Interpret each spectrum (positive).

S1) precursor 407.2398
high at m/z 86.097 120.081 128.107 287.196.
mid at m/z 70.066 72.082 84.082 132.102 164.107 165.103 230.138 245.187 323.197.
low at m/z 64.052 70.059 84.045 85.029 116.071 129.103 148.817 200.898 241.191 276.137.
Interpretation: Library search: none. No confident formula. Losses from the precursor: C6H10O5 to 245.187. Small ions: 165.103 C9H13N2O+, 164.107 C10H14NO+, 132.102 C6H14NO2+, 128.107 C7H14NO+, 120.081 C8H10N+, 86.097 C5H12N+, 84.082 C5H10N+. Retention time: 2.8 min.

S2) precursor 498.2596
high at m/z 70.066 [C4H8N+] 86.097 [C5H12N+] 145.028 [C9H5O2+] 177.055 [C10H9O3+] 234.113 [C13H16NO3+] 322.212 [C17H28N3O3+] 498.262 [precursor].
mid at m/z 72.081 [C4H10N+] 84.081 [C5H10N+] 120.081 [C8H10N+] 129.102 [C6H13N2O+] 136.075 [C8H10NO+] 215.140 [C10H19N2O3+] 248.128 [C14H18NO3+] 305.187 [C17H25N2O3+].
low at m/z 51.899 56.033 56.050 69.071 78.104 84.045 [C4H6NO+] 305.155 [C21H21O2+].
Interpretation: [M+H]+ of C27H35N3O6; a weak lead is COc1cc(C=CC(=O)NCCCCN(CCCN)C(=O)C=Cc2ccc(O)c(OC)c2)ccc1O or something close to it. (p = 0.51). Retention time: 2.8 min.
Candidates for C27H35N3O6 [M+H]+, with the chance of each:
  Di-feruloyl-spermidine, COc1cc(C=CC(=O)NCCCCNCCCNC(=O)C=Cc2ccc(O)c(OC)c2)ccc1O: 12%
  COc1cc(C=CC(=O)NCCCN(CCCCN)C(=O)C=Cc2ccc(O)c(OC)c2)ccc1O: 5%
  COc1cc(C=CC(=O)NCCCCN(CCCN)C(=O)C=Cc2ccc(O)c(OC)c2)ccc1O: 4%
  not listed: 79%

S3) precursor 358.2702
high at m/z 86.097 [C5H12N+] 199.180 [C11H23N2O+].
mid at m/z 70.066 [C4H8N+] 72.081 [C4H10N+] 83.086 [C6H11+] 84.081 [C5H10N+] 126.092 [C7H12NO+] 227.175 [C12H23N2O2+].
low at m/z 55.055 69.071 80.999 110.072 129.102 181.856 286.935.
Interpretation: Ion C18H36N3O4+, likely [M+H]+ of C18H35N3O4; structure open. (p = 0.96). Retention time: 2.8 min.
Candidates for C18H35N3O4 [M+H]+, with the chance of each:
  Leu-leu-leu, CC(C)CC(N)C(=O)NC(CC(C)C)C(=O)NC(CC(C)C)C(=O)O: 15%
  Ile-Ile-Ile, CCC(C)C(N)C(=O)NC(C(=O)NC(C(=O)O)C(C)CC)C(C)CC: 4%
  not listed: 81%

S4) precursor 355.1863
high at m/z 196.097 [C10H14NO3+].
mid at m/z 83.086 [C6H11+] 126.092 [C7H12NO+] 198.076 [C9H12NO4+] 212.091 [C10H14NO4+] 355.185 [precursor].
low at m/z 55.055 86.097 136.076 180.066 [C9H10NO3+] 184.061 194.082 199.084 224.037.
Interpretation: Best ion formula, uncertain: C17H27N2O6+. This ion alone may not settle the call. (p = 0.71). Retention time: 2.9 min.

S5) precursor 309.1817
high at m/z 83.086 [C6H11+] 126.092 [C7H12NO+] 166.087 [C9H12NO2+] 291.170 [C16H23N2O3+ (H2O lost)].
mid at m/z 55.055 [C4H7+].
low at m/z 69.034 70.066 81.071 84.081 85.066 86.097 95.086 99.081 109.065 [C7H9O+] 120.081 121.065 124.076 138.091 179.154 184.097 291.200.
Interpretation: Best ion formula, uncertain: C16H25N2O4+. A better scan would help confirm this. (p = 0.87). Retention time: 2.9 min.

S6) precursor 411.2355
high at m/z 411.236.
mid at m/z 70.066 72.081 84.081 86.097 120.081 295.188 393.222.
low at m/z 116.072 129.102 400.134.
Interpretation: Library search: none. Candidate ion formulas, none certain: C18H31N6O5+ (score 0.16, explains 76%). Small ions: 129.102 C6H13N2O+, 120.081 C8H10N+, 86.097 C5H12N+, 84.081 C5H10N+, 72.081 C4H10N+, 70.066 C4H8N+. Retention time: 2.9 min.

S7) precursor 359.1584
high at m/z 86.097 [C5H12N+] 204.064 [C9H11NNaO3+] 359.158 [precursor].
mid at m/z 70.066 [C4H8N+] 84.081 [C5H10N+] 87.100 123.044 [C7H7O2+] 137.060 [C8H9O2+] 199.181 200.184 206.043 [C8H9NNaO4+] 227.175.
low at m/z 55.055 [C4H7+] 72.082 [C4H10N+] 110.073 116.071 [C5H10NO2+] 126.092 [C7H12NO+] 127.095 139.018 221.066.
Interpretation: Ion C17H24N2NaO5+, likely [M+Na]+ of C17H24N2O5; structure open. A better scan would help confirm this. (p = 0.71). Retention time: 2.9 min.

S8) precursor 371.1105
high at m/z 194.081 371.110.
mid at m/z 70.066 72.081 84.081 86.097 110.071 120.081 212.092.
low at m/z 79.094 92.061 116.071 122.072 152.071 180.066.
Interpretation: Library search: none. No confident formula. Small ions: 152.071 C8H10NO2+, 120.081 C8H10N+, 116.071 C5H10NO2+, 110.071 C5H8N3+, 86.097 C5H12N+, 84.081 C5H10N+, 72.081 C4H10N+, 70.066 C4H8N+. Retention time: 2.9 min.

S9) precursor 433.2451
high at m/z 70.066 [C4H8N+] 86.097 [C5H12N+] 230.129 [C13H16N3O+] 272.139 [C15H18N3O2+] 290.150 [C15H20N3O3+] 355.213 [C20H27N4O2+ (C2H6O3 lost)] 397.224 [C22H29N4O3+ (2 H2O lost)] 415.234 [C22H31N4O4+ (H2O lost)] 433.242 [precursor].
mid at m/z 72.081 [C4H10N+] 83.086 [C6H11+] 84.081 [C5H10N+] 110.071 [C5H8N3+] 116.071 [C5H10NO2+] 120.081 [C8H10N+] 125.071 [C6H9N2O+] 166.086 [C9H12NO2+].
low at m/z 84.045 [C4H6NO+] 126.092 [C7H12NO+] 159.092 [C10H11N2+] 184.001 212.941 274.115 399.757.
Interpretation: Ion C22H33N4O5+, likely [M+H]+ of C22H32N4O5; structure open. (p = 0.84). Retention time: 2.9 min.

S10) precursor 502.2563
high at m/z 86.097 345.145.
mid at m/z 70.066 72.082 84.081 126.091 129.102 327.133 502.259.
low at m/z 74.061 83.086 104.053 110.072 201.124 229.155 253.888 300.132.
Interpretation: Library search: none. No confident formula. Small ions: 129.102 C6H13N2O+, 126.091 C7H12NO+, 86.097 C5H12N+, 84.081 C5H10N+, 72.082 C4H10N+, 70.066 C4H8N+. Retention time: 2.9 min.

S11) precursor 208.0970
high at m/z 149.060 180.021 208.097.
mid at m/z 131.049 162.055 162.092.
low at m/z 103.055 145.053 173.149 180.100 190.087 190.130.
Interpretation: Best ion formula, uncertain: C11H14NO3+. Retention time: 3.0 min.

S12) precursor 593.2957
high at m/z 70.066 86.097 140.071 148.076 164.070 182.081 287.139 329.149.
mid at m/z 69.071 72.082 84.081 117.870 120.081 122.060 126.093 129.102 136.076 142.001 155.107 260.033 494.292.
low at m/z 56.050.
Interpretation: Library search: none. No confident formula. Small ions: 155.107 C9H15O2+, 140.071 C7H10NO2+, 129.102 C6H13N2O+, 122.060 C7H8NO+, 120.081 C8H10N+, 86.097 C5H12N+, 84.081 C5H10N+, 72.082 C4H10N+. Retention time: 3.0 min.

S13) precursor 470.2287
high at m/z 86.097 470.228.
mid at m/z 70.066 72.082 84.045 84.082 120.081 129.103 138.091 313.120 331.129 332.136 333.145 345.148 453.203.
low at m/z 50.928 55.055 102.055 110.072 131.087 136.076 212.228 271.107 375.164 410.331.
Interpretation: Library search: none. No confident formula. Losses from the precursor: NH3 to 453.203. Small ions: 138.091 C8H12NO+, 136.076 C8H10NO+, 129.103 C6H13N2O+, 120.081 C8H10N+, 102.055 C4H8NO2+, 86.097 C5H12N+, 84.082 C5H10N+, 84.045 C4H6NO+. Retention time: 3.0 min.

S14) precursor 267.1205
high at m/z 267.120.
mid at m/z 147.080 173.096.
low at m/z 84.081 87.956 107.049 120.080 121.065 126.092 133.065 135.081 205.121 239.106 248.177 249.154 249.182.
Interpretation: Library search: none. No confident formula. Small ions: 84.081 C5H10N+. Retention time: 3.0 min.

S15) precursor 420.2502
high at m/z 86.097 [C5H12N+] 168.102 [C9H14NO2+] 234.150 [C14H20NO2+] 420.250 [precursor].
mid at m/z 70.066 [C4H8N+] 72.081 [C4H10N+] 84.081 [C5H10N+] 87.994 120.081 [C8H10N+] 126.092 [C7H12NO+] 128.071 [C6H10NO2+] 136.076 [C8H10NO+] 173.061 [C11H9O2+] 174.128 [C12H16N+] 193.032 277.154 [C15H21N2O3+] 294.179 295.168 359.235 [C21H31N2O3+ (CH3NO2 lost)].
low at m/z 51.930.
Interpretation: Best ion formula, uncertain: C22H34N3O5+. A better scan would help confirm this. (p = 0.72). Retention time: 3.0 min.

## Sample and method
Source: Homo sapiens
Mass spectrometer: Q Exactive
Sample metadata: extract: methanol-water (1:1); time: visit T3; material: feces; treatment: anti-inflammatory diet; clinical group: rheumatoid arthritis; method: C18 reverse phase, ESI positive, Q Exactive
Project: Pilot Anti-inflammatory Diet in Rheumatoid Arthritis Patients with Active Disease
